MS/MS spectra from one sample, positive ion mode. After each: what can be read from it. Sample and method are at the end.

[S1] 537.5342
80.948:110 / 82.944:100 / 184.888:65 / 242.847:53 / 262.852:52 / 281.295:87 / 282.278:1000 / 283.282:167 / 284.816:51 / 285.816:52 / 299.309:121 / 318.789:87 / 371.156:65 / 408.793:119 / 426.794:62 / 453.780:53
C34H69N2O2+; most likely C34H68N2O2 as [M+H]+. No structure assigned. This scan alone may not settle the call. (p = 0.72). RT 636 s.
Structure candidates for C34H68N2O2 [M+H]+, most likely first: N-[2-(hexadecanoylamino)ethyl]hexadecanamide, CCCCCCCCCCCCCCCC(=O)NCCNC(=O)CCCCCCCCCCCCCCC, p=0.29; 2-hexyl-N-[2-(2-hexyldecanoylamino)ethyl]decanamide, CCCCCCCCC(CCCCCC)C(=O)NCCNC(=O)C(CCCCCC)CCCCCCCC, p=0.03; not listed, p=0.68
Assigned peaks: 282.278 C18H36NO+; 281.295 C18H37N2+

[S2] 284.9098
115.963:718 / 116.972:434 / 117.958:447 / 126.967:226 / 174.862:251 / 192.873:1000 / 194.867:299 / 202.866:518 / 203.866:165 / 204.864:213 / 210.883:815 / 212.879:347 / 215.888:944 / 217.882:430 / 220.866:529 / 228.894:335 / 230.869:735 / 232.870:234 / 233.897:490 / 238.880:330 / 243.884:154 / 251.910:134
Likely inorganic or metal-containing ion. (p = 0.80). RT 675 s.

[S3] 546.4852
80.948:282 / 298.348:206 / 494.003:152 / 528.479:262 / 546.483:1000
Tentative composition C35H64NO3+. This scan alone may not settle the call. RT 568 s.

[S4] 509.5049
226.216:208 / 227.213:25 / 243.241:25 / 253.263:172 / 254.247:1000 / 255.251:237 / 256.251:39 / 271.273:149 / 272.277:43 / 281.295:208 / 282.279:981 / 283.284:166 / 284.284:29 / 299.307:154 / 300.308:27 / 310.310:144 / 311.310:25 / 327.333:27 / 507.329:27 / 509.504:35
[M+H]+ of C32H64N2O2; a weak lead is N-[2-(tetradecanoylamino)ethyl]hexadecanamide, CCCCCCCCCCCCCCCC(=O)NCCNC(=O)CCCCCCCCCCCCC or something close to it. Class: Fatty Acyls. (p = 0.50). RT 668 s.
Structure candidates for C32H64N2O2 [M+H]+, most likely first: N-[2-(tetradecanoylamino)ethyl]hexadecanamide, CCCCCCCCCCCCCCCC(=O)NCCNC(=O)CCCCCCCCCCCCC, p=0.50; not listed, p=0.50
Assigned peaks: 509.504 C32H65N2O2+ precursor; 310.310 C20H40NO+; 282.279 C18H36NO+; 281.295 C18H37N2+; 271.273 C16H35N2O+; 254.247 C16H32NO+; 253.263 C16H33N2+; 226.216 C14H28NO+

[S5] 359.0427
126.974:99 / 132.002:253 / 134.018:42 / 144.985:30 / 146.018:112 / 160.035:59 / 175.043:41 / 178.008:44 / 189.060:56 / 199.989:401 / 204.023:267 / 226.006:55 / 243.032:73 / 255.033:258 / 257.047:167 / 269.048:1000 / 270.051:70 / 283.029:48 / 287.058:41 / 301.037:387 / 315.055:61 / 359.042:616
[2M+Na]+ of C5H4N4O3; best candidate, uncertain: Uric acid, O=c1[nH]c(=O)c2[nH]c(O)nc2[nH]1. This ion alone may not settle the call. (p = 0.60). RT 14 s.
Assigned peaks: 359.042 C10H8N8NaO6+ precursor; 315.055 C9H8N8NaO4+ (loss of CO2); 301.037 C8H6N8NaO4+ (loss of C2H2O2); 287.058 C8H8N8NaO3+ (loss of C2O3); 269.048 C8H6N8NaO2+ (loss of C2H2O4); 199.989 C3H3N3NaO6+

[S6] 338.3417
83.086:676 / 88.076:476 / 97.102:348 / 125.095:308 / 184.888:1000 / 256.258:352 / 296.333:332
Ion formula C22H44NO+; adduct and structure open. This scan alone may not settle the call. (p = 0.96). RT 618 s.
Assigned peaks: 125.095 C8H13O+; 97.102 C7H13+; 88.076 C4H10NO+; 83.086 C6H11+

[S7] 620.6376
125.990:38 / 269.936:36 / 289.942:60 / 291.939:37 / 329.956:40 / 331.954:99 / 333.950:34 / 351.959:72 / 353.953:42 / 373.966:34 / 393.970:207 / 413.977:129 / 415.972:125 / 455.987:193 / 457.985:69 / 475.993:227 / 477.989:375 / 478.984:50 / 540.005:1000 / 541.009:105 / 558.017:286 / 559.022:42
Likely inorganic or metal-containing ion. This scan alone may not settle the call. (p = 0.57). RT 630 s.

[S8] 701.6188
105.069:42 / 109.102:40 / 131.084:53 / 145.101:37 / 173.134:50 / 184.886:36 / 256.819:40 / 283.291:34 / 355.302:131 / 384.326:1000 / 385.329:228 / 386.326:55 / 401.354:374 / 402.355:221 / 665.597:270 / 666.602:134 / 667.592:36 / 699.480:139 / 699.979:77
Tentative composition C44H81N2O4+. Class: Fatty Acyls. (p = 0.67). RT 577 s.
Structure candidates for C44H80N2O4 [M+H]+, most likely first: CCCCCCC(O)CCCCCCCCCCC(=O)NCc1cccc(CNC(=O)CCCCCCCCCCC(O)CCCCCC)c1, p=0.28; CCCCCCC(O)CCCCCCCCCCC(=O)NCc1ccc(CNC(=O)CCCCCCCCCCC(O)CCCCCC)cc1, p=0.17; CCCCCCCC(O)CCCCCCCCCC(=O)NCc1cccc(CNC(=O)CCCCCCCCCC(O)CCCCCCC)c1, p=0.03; not listed, p=0.52
Assigned peaks: 665.597 C44H77N2O2+ (loss of 2 H2O); 402.355 C23H48NO4+; 386.326 C22H44NO4+; 384.326 C26H42NO+; 131.084 C10H11+; 105.069 C8H9+

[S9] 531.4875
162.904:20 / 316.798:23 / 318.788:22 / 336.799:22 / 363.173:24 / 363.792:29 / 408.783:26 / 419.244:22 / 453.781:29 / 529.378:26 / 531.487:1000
Ion formula C32H64N2NaO2+; adduct and structure open. This ion alone may not settle the call. RT 670 s.

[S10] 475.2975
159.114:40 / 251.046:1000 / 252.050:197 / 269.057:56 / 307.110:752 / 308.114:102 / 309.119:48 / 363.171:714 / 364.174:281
C28H44O4P+; most likely C28H43O4P as [M+H]+. No structure assigned. (p = 0.90). RT 513 s.
Structure candidates for C28H43O4P [M+H]+, most likely first: bis(2,4-ditert-butylphenyl) hydrogen phosphate, CC(C)(C)c1ccc(OP(=O)(O)Oc2ccc(C(C)(C)C)cc2C(C)(C)C)c(C(C)(C)C)c1, p=0.30; bis(2,6-ditert-butylphenyl) hydrogen phosphate, CC(C)(C)c1cccc(C(C)(C)C)c1OP(=O)(O)Oc1c(C(C)(C)C)cccc1C(C)(C)C, p=0.07; CC(C)(C)CC(C)(C)c1ccc(OP(=O)(O)Oc2ccc(C(C)(C)CC(C)(C)C)cc2)cc1, p=0.04; bis(3,5-ditert-butylphenyl) hydrogen phosphate, CC(C)(C)c1cc(OP(=O)(O)Oc2cc(C(C)(C)C)cc(C(C)(C)C)c2)cc(C(C)(C)C)c1, p=0.03; not listed, p=0.56
Assigned peaks: 363.171 C20H28O4P+; 307.110 C16H20O4P+

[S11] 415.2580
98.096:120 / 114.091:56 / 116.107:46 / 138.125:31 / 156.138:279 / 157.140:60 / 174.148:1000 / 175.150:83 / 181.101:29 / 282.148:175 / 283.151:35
Small ions: 98.096 C6H12N+. Candidate ion formulas, none certain: C21H39N2O4S+, score 0.09. RT 313 s.

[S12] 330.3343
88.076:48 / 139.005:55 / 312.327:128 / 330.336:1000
Tentative composition C20H44NO2+. (p = 0.90). RT 425 s.
Structure candidates, most likely first: N,N-dimethyl-Safingol, CCCCCCCCCCCCCCCC(O)C(CO)N(C)C as [M+H]+, p=0.08; eicosanoate, CCCCCCCCCCCCCCCCCCCC(=O)O as [M+NH4]+, p=0.05; not listed, p=0.87
Assigned peaks: 330.336 C20H44NO2+ precursor; 312.327 C20H42NO+ (loss of H2O); 88.076 C4H10NO+

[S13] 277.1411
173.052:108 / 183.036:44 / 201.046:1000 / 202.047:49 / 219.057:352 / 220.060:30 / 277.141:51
Ion formula C14H22NaO4+; adduct and structure open. This ion alone may not settle the call. Much of the strong signal is not assigned to this ion. RT 336 s.

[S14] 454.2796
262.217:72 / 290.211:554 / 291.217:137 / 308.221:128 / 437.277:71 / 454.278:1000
C24H40NO7+; most likely C24H39NO7 as [M+H]+. No structure assigned. (p = 0.86). RT 274 s.
Assigned peaks: 454.278 C24H40NO7+ precursor; 308.221 C18H30NO3+; 290.211 C18H28NO2+; 262.217 C17H28NO+

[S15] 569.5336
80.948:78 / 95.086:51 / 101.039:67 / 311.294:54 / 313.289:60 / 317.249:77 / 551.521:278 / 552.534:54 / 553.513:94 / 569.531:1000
Neutral losses: H2O to 551.521. Small ions: 101.039 C8H5+, 95.086 C7H11+. Candidate ion formulas, none certain: C33H69N4O3+, score 0.09. RT 536 s.

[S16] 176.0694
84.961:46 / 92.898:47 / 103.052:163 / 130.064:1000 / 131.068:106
Neutral losses: CH2O2 to 130.064. Small ions: 130.064 C9H8N+. Often a marker: 130.064 (indole methylene); isomers are possible. Candidate ion formulas, none certain: C10H10NO2+, score 0.65. The first would be C10H9NO2 as [M+H]+. RT 241 s.

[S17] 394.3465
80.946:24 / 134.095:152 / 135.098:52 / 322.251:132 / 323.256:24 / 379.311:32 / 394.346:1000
[M+H]+ of C28H43N; best candidate, uncertain: DODPA, CC(C)(C)CC(C)(C)c1ccc(Nc2ccc(C(C)(C)CC(C)(C)C)cc2)cc1. (p = 0.69). RT 629 s.
Structure candidates for C28H43N [M+H]+, most likely first: DODPA, CC(C)(C)CC(C)(C)c1ccc(Nc2ccc(C(C)(C)CC(C)(C)C)cc2)cc1, p=0.69; CCCCCC(C)(C)c1ccc(Nc2ccc(C(C)(C)CCCCC)cc2)cc1, p=0.12; CCC(C)(C)C(C)(C)c1ccc(Nc2ccc(C(C)(C)C(C)(C)CC)cc2)cc1, p=0.04; not listed, p=0.15
Assigned peaks: 394.346 C28H44N+ precursor; 322.251 C23H32N+ (loss of C5H12); 134.095 C9H12N+

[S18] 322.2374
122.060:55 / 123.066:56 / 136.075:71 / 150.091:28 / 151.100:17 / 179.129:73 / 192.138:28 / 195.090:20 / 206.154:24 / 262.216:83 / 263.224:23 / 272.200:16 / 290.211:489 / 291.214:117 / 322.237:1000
[M+H]+ of C19H31NO3; a weak lead is methyl 12-(5-hydroxy-6-methyl-2-pyridinyl)dodecanoate, COC(=O)CCCCCCCCCCCc1ccc(O)c(C)n1 or something close to it. (p = 0.50). RT 320 s.
Structure candidates for C19H31NO3 [M+H]+, most likely first: methyl 12-(5-hydroxy-6-methyl-2-pyridinyl)dodecanoate, COC(=O)CCCCCCCCCCCc1ccc(O)c(C)n1, p=0.27; not listed, p=0.73
Assigned peaks: 322.237 C19H32NO3+ precursor; 290.211 C18H28NO2+ (loss of CH4O); 262.216 C17H28NO+ (loss of C2H4O2); 206.154 C13H20NO+; 192.138 C12H18NO+; 150.091 C9H12NO+; 136.075 C8H10NO+; 122.060 C7H8NO+

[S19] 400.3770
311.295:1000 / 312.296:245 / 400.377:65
[M]+ of C24H50NO3; a weak lead is 2-hydroxyethyl-dimethyl-(2-octadecanoyloxyethyl)azanium, CCCCCCCCCCCCCCCCCC(=O)OCC[N+](C)(C)CCO or something close to it. (p = 0.59). RT 497 s.
Structure candidates for C24H50NO3 [M]+, most likely first: 2-hydroxyethyl-dimethyl-(2-octadecanoyloxyethyl)azanium, CCCCCCCCCCCCCCCCCC(=O)OCC[N+](C)(C)CCO, p=0.59; not listed, p=0.41
Assigned peaks: 400.377 C24H50NO3+ precursor; 311.295 C20H39O2+ (loss of C4H11NO)

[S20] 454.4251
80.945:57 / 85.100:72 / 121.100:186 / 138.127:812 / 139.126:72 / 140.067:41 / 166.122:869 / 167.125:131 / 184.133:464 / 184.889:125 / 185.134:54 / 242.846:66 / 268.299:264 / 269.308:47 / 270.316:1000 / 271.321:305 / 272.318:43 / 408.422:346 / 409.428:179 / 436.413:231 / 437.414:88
[M+H]+ of C28H55NO3; a weak lead is 10-(octadecylamino)-10-oxodecanoic acid, CCCCCCCCCCCCCCCCCCNC(=O)CCCCCCCCC(=O)O or something close to it. (p = 0.69). RT 583 s.
Structure candidates for C28H55NO3 [M+H]+, most likely first: 10-(octadecylamino)-10-oxodecanoic acid, CCCCCCCCCCCCCCCCCCNC(=O)CCCCCCCCC(=O)O, p=0.69; not listed, p=0.31
Assigned peaks: 436.413 C28H54NO2+ (loss of H2O); 270.316 C18H40N+; 268.299 C18H38N+; 184.133 C10H18NO2+; 166.122 C10H16NO+; 138.127 C9H16N+; 121.100 C9H13+; 85.100 C6H13+

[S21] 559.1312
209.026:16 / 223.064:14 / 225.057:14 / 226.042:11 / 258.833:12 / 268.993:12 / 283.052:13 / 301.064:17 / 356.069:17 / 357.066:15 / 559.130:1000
Likely siloxane background ion. This scan alone may not settle the call. (p = 0.93). RT 541 s.

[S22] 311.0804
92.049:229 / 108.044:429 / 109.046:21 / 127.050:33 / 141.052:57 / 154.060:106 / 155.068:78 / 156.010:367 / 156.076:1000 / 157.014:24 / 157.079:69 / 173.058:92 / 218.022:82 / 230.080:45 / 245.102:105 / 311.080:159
[M+H]+ of C12H14N4O4S, probably Sulfadimethoxine, COc1cc(NS(=O)(=O)c2ccc(N)cc2)nc(OC)n1. (p = 0.79). RT 269 s.
Structure candidates for C12H14N4O4S [M+H]+, most likely first: Sulfadimethoxine, COc1cc(NS(=O)(=O)c2ccc(N)cc2)nc(OC)n1, p=0.79; sulphamoprine, COc1cc(OC)nc(NS(=O)(=O)c2ccc(N)cc2)n1, p=0.09; Sulfadoxine, COc1ncnc(NS(=O)(=O)c2ccc(N)cc2)c1OC, p=0.05; not listed, p=0.07
Assigned peaks: 311.080 C12H15N4O4S+ precursor; 245.102 C12H13N4O2+ (loss of H2O2S); 218.022 C6H8N3O4S+ from *S(=O)(=O)Nc1cc(OC)nc(OC)n1; 156.076 C6H10N3O2+ from *Nc1cc(OC)nc(OC)n1; 156.010 C6H6NO2S+ from *S(=O)(=O)c1ccc(N)cc1; 154.060 C6H8N3O2+ from *Nc1cc(OC)nc(OC)n1; 108.044 C6H6NO+; 92.049 C6H6N+ from *c1ccc(N)cc1

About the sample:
Organism or sample type: Homo sapiens
Acquired on: maXis
Preparation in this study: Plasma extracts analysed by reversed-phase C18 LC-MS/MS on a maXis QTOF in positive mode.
Sample: material: blood plasma; method: C18 reversed phase, positive mode, maXis QTOF
Study: ONR - Human-Plasma - QTOF
Keywords: human, plasma
